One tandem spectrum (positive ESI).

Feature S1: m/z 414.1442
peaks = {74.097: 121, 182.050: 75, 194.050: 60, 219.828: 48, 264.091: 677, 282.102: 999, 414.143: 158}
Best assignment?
Precursor loses C5H8O4 to 282.102. By mass alone: 74.097 C4H12N+. Tentative formulas, best first: C15H30NO8P2+, score 0.13. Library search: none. Retention 6.1 min.

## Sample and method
Sample origin: Nostoc sp. PCC 7120
Instrument: Q Exactive HF
Preparation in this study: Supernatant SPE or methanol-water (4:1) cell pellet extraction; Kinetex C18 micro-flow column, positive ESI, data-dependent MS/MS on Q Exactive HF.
This injection: method: C18 reverse phase, positive ESI, Q Exactive HF; extract: solid-phase extraction of supernatant; material: culture supernatant (SPE)
Dataset: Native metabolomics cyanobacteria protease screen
